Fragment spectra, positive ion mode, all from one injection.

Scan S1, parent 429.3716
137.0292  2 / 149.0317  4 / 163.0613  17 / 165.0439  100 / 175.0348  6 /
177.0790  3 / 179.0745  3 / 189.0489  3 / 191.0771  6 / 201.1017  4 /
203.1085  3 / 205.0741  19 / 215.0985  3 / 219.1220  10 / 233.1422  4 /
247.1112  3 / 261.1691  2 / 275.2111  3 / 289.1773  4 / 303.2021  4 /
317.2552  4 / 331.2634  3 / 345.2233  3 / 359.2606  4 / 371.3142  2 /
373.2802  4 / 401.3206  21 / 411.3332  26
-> Ion formula C29H49O2+; adduct and structure open. A better scan would help confirm this. Some main peaks are unassigned, so the spectrum may be mixed. Eluted at 15.7 min.

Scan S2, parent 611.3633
443.1775  13 <C28H28O3P+> / 499.2396  100 <C32H36O3P+> / 555.3026  23 <C36H44O3P+ (loss of C4H8)> / 611.3646  2 <C40H52O3P+ (precursor)>
-> Best ion formula, uncertain: C40H52O3P+. Confidence 0.66. Eluted at 15.7 min.
Chance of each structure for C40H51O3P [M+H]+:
- 0.10 CC(C)(C)c1ccc(OP(Oc2ccc(-c3ccccc3)cc2)Oc2ccc(C(C)(C)C)cc2C(C)(C)C)c(C(C)(C)C)c1 (in silico)
- 0.90 other

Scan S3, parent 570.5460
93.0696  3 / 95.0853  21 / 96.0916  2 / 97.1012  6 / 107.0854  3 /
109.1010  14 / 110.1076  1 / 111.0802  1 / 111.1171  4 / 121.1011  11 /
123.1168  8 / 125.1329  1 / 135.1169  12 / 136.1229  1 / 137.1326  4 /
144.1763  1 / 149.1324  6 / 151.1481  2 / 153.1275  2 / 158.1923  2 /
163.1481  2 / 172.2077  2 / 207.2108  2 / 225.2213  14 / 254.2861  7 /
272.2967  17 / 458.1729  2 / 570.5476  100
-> Fragments with one fitting formula: 163.1481 C12H19+, 153.1275 C10H17O+, 151.1481 C11H19+, 149.1324 C11H17+, 137.1326 C10H17+, 135.1169 C10H15+, 125.1329 C9H17+, 123.1168 C9H15+, 121.1011 C9H13+, 111.1171 C8H15+, 109.1010 C8H13+, 107.0854 C8H11+, 97.1012 C7H13+, 95.0853 C7H11+, 93.0696 C7H9+. Eluted at 15.8 min.

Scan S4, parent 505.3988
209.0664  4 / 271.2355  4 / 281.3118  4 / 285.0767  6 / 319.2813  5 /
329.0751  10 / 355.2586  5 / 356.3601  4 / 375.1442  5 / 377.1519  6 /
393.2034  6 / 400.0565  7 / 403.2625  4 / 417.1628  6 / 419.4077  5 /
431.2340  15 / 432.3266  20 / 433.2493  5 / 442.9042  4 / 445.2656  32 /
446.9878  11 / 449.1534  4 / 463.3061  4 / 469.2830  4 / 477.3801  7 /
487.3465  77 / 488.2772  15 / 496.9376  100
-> Best ion formula, uncertain: C30H53N2O4+. A better scan would help confirm this. Some main peaks are unassigned, so the spectrum may be mixed. Eluted at 15.8 min.

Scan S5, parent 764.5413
176.9545  2 / 194.9460  100 / 195.8071  2 / 448.2430  3 / 493.3186  2 /
522.2762  4 / 569.8463  5 / 570.5293  81 / 591.6346  3 / 592.5208  100 /
610.5149  10 <C33H73NO6P+> / 690.5329  1 / 746.4813  3
-> Best ion formula, uncertain: C40H79NO10P+. A better scan would help confirm this. Confidence 0.71. Eluted at 15.8 min.

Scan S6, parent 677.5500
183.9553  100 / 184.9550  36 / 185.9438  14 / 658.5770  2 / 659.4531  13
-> Reads as inorganic or metal-containing ion. A better scan would help confirm this. Confidence 0.78. Eluted at 15.9 min.

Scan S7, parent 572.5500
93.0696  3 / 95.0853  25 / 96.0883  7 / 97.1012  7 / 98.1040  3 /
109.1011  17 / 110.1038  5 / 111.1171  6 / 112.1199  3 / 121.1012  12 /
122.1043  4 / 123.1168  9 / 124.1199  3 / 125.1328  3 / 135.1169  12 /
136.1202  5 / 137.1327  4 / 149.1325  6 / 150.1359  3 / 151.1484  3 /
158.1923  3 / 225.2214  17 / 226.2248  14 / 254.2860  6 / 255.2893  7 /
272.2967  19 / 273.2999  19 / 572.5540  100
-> Fragments with one fitting formula: 151.1484 C11H19+, 149.1325 C11H17+, 137.1327 C10H17+, 135.1169 C10H15+, 125.1328 C9H17+, 123.1168 C9H15+, 121.1012 C9H13+, 111.1171 C8H15+, 109.1011 C8H13+, 97.1012 C7H13+, 95.0853 C7H11+, 93.0696 C7H9+. Eluted at 16.0 min.

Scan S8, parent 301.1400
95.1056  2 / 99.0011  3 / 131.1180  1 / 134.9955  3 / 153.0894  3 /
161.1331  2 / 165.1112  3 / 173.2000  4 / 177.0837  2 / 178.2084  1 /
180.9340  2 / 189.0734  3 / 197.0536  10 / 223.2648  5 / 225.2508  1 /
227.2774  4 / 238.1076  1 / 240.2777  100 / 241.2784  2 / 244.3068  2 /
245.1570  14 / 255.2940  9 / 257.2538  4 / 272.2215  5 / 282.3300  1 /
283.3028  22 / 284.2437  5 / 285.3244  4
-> Ion formula C16H22NaO4+; adduct and structure open. Another ion of the same compound would help confirm this. Eluted at 16.0 min.

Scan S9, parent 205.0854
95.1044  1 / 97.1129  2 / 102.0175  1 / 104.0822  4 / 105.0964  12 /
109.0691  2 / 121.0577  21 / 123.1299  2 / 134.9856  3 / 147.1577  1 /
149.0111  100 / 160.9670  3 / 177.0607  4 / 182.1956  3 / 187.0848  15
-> Best ion formula, uncertain: C12H13O3+. A better scan would help confirm this. Some main peaks are unassigned, so the spectrum may be mixed. Eluted at 16.1 min.

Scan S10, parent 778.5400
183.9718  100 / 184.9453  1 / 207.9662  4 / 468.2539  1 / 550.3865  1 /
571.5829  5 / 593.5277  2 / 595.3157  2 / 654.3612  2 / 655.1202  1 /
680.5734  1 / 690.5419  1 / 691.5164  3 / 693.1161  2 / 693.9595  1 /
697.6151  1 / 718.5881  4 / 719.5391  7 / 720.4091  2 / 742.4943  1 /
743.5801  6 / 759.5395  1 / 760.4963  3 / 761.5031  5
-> Best ion formula, uncertain: C44H77NO8P+. A better scan would help confirm this. Some main peaks are unassigned, so the spectrum may be mixed. Eluted at 16.2 min.

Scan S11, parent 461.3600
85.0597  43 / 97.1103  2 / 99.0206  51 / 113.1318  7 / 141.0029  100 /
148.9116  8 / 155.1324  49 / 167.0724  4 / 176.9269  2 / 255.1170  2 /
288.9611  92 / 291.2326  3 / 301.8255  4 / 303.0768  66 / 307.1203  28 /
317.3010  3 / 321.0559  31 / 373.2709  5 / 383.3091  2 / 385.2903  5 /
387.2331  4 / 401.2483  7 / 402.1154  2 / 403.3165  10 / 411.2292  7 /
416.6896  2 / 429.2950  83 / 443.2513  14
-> Best ion formula, uncertain: C29H49O4+. A better scan would help confirm this. Some main peaks are unassigned, so the spectrum may be mixed. Eluted at 16.2 min.

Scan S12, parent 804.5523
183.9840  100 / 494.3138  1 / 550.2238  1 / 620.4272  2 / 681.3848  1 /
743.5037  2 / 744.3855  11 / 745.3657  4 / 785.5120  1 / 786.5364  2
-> Best ion formula, uncertain: C46H79NO8P+. A better scan would help confirm this. Some main peaks are unassigned, so the spectrum may be mixed. Eluted at 16.3 min.

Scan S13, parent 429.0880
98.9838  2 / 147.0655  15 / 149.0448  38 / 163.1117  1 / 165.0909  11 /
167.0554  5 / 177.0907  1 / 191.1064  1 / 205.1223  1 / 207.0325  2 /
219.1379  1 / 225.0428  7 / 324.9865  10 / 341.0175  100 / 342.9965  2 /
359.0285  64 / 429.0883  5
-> Reads as siloxane background ion. Confidence 0.95. Eluted at 16.3 min.

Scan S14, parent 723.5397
146.9819  12 <C2H5NaO4P+> / 500.4834  2 / 518.4929  3 / 540.4752  100 / 664.4678  42 <C36H68NNaO6P+ (loss of C3H9N)> /
723.5422  4 <C39H77N2NaO6P+ (precursor)>
-> Tentatively the lipid SM 34:2;O2 (C39H77N2O6P, [M+Na]+). Confidence 0.55. Eluted at 16.3 min.

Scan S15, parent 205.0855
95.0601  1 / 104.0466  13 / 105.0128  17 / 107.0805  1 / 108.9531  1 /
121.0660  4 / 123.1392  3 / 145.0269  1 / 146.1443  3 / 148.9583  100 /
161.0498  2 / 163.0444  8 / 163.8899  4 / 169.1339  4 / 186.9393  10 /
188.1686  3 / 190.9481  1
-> Best ion formula, uncertain: C12H13O3+. A better scan would help confirm this. Some main peaks are unassigned, so the spectrum may be mixed. Eluted at 16.5 min.

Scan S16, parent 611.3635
443.1772  12 <C28H28O3P+> / 499.2394  100 <C32H36O3P+> / 555.3022  26 <C36H44O3P+ (loss of C4H8)> / 611.3644  2 <C40H52O3P+ (precursor)>
-> Best ion formula, uncertain: C40H52O3P+. Likely class: Benzene and substituted derivatives. Confidence 0.66. Eluted at 16.5 min.
Chance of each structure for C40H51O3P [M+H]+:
- 0.10 CC(C)(C)c1ccc(OP(Oc2ccc(-c3ccccc3)cc2)Oc2ccc(C(C)(C)C)cc2C(C)(C)C)c(C(C)(C)C)c1 (in silico)
- 0.90 other

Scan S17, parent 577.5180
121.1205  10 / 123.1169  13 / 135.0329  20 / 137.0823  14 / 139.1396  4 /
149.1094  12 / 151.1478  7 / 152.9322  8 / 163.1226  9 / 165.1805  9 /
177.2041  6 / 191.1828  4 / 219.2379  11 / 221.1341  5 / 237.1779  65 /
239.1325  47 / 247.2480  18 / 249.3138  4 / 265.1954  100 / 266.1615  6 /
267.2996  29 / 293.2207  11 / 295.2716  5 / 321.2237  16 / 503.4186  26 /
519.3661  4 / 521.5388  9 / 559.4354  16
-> Best ion formula, uncertain: C37H69O4+. A better scan would help confirm this. Eluted at 16.8 min.

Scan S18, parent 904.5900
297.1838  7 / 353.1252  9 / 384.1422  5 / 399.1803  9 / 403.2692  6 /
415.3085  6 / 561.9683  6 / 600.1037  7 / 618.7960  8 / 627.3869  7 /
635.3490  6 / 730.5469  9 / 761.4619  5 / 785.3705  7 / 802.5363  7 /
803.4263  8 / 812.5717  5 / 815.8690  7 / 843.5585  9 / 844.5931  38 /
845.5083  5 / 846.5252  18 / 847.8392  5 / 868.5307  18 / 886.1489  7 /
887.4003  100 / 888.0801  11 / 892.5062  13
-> Best ion formula, uncertain: C47H87NO13P+. A better scan would help confirm this. Some main peaks are unassigned, so the spectrum may be mixed. Eluted at 16.9 min.

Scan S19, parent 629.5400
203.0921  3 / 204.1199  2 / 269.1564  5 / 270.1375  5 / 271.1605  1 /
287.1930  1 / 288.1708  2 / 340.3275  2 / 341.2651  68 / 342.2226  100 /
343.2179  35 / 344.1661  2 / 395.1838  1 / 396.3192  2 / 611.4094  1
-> Best ion formula, uncertain: C41H71O4+. What was isolated is the M+2 isotope of that ion. Eluted at 16.9 min.

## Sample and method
Instrument: LTQ Velos ETD
Study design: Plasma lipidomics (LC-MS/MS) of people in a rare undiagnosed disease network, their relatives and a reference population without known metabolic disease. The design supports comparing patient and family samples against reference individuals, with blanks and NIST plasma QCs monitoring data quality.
Method: LC-MS/MS lipidomics positive mode
Run type: pooled QC
Title: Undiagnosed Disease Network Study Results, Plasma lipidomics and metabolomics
